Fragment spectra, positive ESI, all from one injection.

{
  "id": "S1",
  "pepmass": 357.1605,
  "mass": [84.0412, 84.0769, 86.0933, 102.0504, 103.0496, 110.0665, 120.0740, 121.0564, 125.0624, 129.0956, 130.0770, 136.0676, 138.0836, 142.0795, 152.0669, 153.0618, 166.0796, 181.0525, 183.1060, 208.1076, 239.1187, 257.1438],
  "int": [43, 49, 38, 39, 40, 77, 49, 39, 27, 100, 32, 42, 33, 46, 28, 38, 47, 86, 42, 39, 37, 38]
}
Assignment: Small ions: 103.0496 C3H7N2O2+. Elutes at 144 s.

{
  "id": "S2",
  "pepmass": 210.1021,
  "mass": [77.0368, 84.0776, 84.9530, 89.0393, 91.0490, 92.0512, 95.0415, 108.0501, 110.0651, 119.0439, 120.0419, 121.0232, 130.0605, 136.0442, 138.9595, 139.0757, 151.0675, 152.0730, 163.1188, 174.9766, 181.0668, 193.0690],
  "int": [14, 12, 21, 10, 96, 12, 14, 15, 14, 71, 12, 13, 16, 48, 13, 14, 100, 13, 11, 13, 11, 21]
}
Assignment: Small ions: 89.0393 C7H5+. Elutes at 146 s.

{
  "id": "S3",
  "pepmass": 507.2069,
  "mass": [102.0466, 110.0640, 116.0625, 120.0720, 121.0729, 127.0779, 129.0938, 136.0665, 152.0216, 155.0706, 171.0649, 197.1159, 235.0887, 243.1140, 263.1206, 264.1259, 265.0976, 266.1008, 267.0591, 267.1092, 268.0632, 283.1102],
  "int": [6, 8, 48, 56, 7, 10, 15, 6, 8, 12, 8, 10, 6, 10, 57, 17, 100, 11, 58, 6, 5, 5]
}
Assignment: Small ions: 155.0706 C8H11O3+. Elutes at 155 s.

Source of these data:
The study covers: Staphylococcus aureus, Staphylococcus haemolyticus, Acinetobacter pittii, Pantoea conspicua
Instrument: maXis
Preparation in this study: 50% MeOH extraction of bacterial isolates; C18 reversed-phase UHPLC, Bruker maXis Impact QTOF, positive mode LC-MS/MS, 5 uL injection.
Sample metadata: extract: 50% methanol; method: C18 reversed phase, positive mode, maXis Impact; material: bacterial isolate extract
Dataset: Metabolome vs Metagenome Project
